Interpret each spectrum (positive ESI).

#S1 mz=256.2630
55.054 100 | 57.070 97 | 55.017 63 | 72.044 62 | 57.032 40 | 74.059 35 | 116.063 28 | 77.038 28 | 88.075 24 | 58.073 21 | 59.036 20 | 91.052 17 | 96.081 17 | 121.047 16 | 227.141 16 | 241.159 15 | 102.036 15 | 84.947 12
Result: Best ion formula, uncertain: C16H34NO+. tR 854 s.
Fragment ions: 55.017 C3H3O+ | 55.054 C4H7+ | 57.070 C4H9+ | 72.044 C3H6NO+ | 88.075 C4H10NO+ | 96.081 C6H10N+

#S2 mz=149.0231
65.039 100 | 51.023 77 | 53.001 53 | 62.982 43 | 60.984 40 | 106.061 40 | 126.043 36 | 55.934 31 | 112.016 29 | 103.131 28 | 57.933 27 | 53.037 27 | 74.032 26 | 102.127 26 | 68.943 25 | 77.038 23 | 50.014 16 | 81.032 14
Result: Ion formula C8H5O3+; adduct and structure open. Much of the strong signal is not assigned to this ion. tR 793 s.

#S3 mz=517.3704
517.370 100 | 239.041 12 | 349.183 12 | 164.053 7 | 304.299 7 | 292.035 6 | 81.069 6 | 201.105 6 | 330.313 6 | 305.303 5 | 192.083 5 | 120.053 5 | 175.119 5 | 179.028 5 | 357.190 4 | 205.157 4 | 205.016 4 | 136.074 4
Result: By mass alone: 81.069 C6H9+. tR 775 s.

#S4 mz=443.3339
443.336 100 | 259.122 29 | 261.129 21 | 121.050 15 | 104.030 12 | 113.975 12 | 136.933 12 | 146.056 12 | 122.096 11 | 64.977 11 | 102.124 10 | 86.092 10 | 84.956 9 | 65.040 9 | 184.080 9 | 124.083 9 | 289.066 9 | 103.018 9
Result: By mass alone: 122.096 C8H12N+. tR 839 s.

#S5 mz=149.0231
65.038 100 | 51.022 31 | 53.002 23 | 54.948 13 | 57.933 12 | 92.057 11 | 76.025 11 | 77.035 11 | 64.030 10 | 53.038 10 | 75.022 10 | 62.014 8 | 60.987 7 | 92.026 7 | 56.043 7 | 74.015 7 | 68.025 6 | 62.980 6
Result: Ion formula C8H5O3+; adduct and structure open. This scan alone may not settle the call. tR 772 s.
Fragment ions: 51.022 C4H3+ (loss of C4H2O3) | 53.002 C3HO+ (loss of C5H4O2) | 64.030 C5H4+• | 65.038 C5H5+ (loss of C3O3)

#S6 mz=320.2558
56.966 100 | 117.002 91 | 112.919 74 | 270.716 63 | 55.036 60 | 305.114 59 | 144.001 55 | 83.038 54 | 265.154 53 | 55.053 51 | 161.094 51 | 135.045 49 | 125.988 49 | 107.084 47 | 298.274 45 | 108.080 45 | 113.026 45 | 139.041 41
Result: Ion formula C18H35NNaO2+; adduct and structure open. Another ion of the same compound would help confirm this. Much of the strong signal is not assigned to this ion. tR 808 s.

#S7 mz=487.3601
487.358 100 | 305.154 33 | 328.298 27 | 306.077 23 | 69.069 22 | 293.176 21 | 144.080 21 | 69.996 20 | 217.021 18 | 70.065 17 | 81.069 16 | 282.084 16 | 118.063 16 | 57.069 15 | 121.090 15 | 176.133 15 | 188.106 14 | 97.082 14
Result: By mass alone: 81.069 C6H9+, 70.065 C4H8N+, 69.069 C5H9+. Commonly read as 70.065 (proline immonium), though other structures fit. tR 840 s.

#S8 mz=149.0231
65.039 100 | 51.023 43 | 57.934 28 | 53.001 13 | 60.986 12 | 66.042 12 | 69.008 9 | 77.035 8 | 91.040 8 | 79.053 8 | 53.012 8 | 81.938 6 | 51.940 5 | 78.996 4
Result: Ion formula C8H5O3+; adduct and structure open. This scan alone may not settle the call. tR 858 s.
Fragment ions: 51.023 C4H3+ (loss of C4H2O3) | 65.039 C5H5+ (loss of C3O3)

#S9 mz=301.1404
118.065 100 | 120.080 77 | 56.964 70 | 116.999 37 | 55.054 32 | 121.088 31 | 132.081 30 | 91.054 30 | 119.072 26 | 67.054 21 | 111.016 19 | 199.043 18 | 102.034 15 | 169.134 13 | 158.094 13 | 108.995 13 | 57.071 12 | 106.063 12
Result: By mass alone: 132.081 C9H10N+, 120.080 C8H10N+, 118.065 C8H8N+, 102.034 C7H4N+, 91.054 C7H7+, 67.054 C5H7+, 57.071 C4H9+, 55.054 C4H7+. Commonly read as 120.080 (phenylalanine immonium), 91.054 (benzyl or tropylium), though other structures fit. tR 865 s.

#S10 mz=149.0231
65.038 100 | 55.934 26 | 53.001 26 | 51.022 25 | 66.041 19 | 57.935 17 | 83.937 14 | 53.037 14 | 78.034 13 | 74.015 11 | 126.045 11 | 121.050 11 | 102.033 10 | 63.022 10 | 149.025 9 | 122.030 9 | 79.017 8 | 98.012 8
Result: Ion formula C8H5O3+; adduct and structure open. This scan alone may not settle the call. tR 780 s.
Fragment ions: 51.022 C4H3+ (loss of C4H2O3) | 53.001 C3HO+ (loss of C5H4O2) | 63.022 C5H3+ (loss of C3H2O3) | 65.038 C5H5+ (loss of C3O3) | 79.017 C5H3O+ (loss of C3H2O2) | 149.025 C8H5O3+ precursor

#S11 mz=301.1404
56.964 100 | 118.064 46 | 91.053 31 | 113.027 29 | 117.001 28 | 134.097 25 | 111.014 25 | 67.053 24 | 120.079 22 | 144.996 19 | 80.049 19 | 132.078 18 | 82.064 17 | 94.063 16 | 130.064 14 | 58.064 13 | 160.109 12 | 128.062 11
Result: By mass alone: 134.097 C9H12N+, 130.064 C9H8N+, 118.064 C8H8N+, 80.049 C5H6N+. tR 862 s.

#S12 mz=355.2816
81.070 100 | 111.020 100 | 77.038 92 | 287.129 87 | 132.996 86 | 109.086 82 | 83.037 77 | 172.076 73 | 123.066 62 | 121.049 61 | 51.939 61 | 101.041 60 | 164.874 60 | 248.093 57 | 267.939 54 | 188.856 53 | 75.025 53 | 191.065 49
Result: By mass alone: 81.070 C6H9+, 77.038 C6H5+. tR 845 s.

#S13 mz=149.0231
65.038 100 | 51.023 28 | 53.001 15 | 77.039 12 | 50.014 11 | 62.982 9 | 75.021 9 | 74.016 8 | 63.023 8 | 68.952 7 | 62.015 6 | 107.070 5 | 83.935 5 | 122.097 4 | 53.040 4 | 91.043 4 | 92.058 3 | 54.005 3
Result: Ion formula C8H5O3+; adduct and structure open. This scan alone may not settle the call. tR 756 s.
Fragment ions: 50.014 C4H2+• | 51.023 C4H3+ (loss of C4H2O3) | 53.001 C3HO+ (loss of C5H4O2) | 63.023 C5H3+ (loss of C3H2O3) | 65.038 C5H5+ (loss of C3O3) | 77.039 C6H5+ (loss of C2O3)

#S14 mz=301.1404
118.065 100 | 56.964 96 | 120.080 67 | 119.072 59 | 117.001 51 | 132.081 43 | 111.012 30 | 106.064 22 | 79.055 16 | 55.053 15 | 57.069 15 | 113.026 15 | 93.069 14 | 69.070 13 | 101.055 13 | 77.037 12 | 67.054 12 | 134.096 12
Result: By mass alone: 134.096 C9H12N+, 132.081 C9H10N+, 120.080 C8H10N+, 118.065 C8H8N+, 93.069 C7H9+, 69.070 C5H9+, 67.054 C5H7+. Commonly read as 120.080 (phenylalanine immonium), though other structures fit. tR 791 s.

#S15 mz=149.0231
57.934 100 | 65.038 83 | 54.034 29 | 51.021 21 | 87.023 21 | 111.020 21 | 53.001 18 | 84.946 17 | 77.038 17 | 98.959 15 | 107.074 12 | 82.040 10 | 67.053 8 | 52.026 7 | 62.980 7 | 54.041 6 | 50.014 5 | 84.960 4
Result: Best ion formula, uncertain: C8H5O3+. Much of the strong signal is not assigned to this ion. tR 855 s.

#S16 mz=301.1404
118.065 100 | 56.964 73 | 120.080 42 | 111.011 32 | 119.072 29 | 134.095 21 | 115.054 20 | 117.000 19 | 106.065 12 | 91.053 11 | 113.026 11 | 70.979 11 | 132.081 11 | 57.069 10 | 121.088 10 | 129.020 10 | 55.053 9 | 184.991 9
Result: By mass alone: 132.081 C9H10N+, 120.080 C8H10N+, 118.065 C8H8N+, 115.054 C9H7+, 106.065 C7H8N+. Commonly read as 120.080 (phenylalanine immonium), though other structures fit. tR 788 s.

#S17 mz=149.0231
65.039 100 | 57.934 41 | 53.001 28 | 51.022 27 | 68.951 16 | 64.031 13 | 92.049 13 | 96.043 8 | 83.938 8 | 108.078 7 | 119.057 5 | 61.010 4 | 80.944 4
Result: Ion formula C8H5O3+; adduct and structure open. This scan alone may not settle the call. tR 803 s.
Fragment ions: 51.022 C4H3+ (loss of C4H2O3) | 64.031 C5H4+• | 65.039 C5H5+ (loss of C3O3)

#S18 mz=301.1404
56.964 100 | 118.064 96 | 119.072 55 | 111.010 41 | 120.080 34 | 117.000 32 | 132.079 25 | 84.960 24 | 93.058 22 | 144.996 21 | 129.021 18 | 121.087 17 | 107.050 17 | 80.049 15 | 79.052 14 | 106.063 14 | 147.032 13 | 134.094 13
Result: By mass alone: 118.064 C8H8N+, 107.050 C7H7O+. tR 781 s.

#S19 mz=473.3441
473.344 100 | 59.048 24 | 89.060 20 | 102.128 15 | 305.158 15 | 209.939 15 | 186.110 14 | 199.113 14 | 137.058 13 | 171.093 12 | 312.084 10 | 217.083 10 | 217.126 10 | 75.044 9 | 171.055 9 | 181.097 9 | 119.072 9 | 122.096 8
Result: By mass alone: 122.096 C8H12N+, 102.128 C6H16N+, 89.060 C4H9O2+, 75.044 C3H7O2+. Commonly read as 89.060 (polyethylene glycol unit), though other structures fit. tR 777 s.

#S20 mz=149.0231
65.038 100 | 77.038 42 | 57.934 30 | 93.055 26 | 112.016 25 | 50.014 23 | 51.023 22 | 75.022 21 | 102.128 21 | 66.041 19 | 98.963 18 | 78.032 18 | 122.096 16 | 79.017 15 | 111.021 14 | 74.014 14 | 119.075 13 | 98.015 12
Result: Ion formula C8H5O3+; adduct and structure open. tR 864 s.

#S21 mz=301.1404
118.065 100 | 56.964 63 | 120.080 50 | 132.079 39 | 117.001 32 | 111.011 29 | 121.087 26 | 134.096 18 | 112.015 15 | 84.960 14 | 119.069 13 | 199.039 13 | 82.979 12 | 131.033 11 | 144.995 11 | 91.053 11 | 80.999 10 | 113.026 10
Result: Best ion formula, uncertain: C14H17N6O2+. Much of the strong signal is not assigned to this ion. tR 794 s.

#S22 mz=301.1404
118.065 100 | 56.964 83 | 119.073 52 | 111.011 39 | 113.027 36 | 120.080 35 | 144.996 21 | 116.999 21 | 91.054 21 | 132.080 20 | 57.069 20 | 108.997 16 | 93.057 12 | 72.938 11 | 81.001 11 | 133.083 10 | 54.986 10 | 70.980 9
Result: By mass alone: 132.080 C9H10N+, 120.080 C8H10N+, 118.065 C8H8N+, 91.054 C7H7+. Commonly read as 120.080 (phenylalanine immonium), 91.054 (benzyl or tropylium), though other structures fit. tR 778 s.

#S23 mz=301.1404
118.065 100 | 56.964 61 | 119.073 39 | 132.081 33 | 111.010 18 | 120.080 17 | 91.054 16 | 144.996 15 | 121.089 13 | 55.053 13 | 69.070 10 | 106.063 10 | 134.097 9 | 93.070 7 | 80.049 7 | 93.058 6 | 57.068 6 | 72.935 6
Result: By mass alone: 132.081 C9H10N+, 120.080 C8H10N+, 118.065 C8H8N+, 93.070 C7H9+, 91.054 C7H7+, 80.049 C5H6N+, 69.070 C5H9+, 55.053 C4H7+. Commonly read as 120.080 (phenylalanine immonium), 91.054 (benzyl or tropylium), though other structures fit. tR 760 s.

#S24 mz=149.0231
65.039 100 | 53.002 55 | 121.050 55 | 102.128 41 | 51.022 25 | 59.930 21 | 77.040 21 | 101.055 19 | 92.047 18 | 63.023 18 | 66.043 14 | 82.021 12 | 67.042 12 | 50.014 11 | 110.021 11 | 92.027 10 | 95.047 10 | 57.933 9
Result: Best ion formula, uncertain: C8H5O3+. tR 790 s.

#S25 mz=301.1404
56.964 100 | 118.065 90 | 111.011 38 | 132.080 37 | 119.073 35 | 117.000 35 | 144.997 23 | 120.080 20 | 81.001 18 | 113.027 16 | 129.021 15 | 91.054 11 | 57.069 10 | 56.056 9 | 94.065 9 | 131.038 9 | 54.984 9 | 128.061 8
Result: By mass alone: 132.080 C9H10N+, 118.065 C8H8N+, 94.065 C6H8N+, 91.054 C7H7+, 57.069 C4H9+. tR 757 s.

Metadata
Listed for the study as a whole: bacterial community associated with wheatgrass, Agropyron cristatum
Mass spectrometer: Agilent iFunnel 6550 Q-ToF LC/MS System
Study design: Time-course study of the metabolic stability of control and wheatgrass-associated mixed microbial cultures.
This injection: material: mixed microbial culture
Project: Metabolic output from Wheatgrass Mixed Microbial Culture
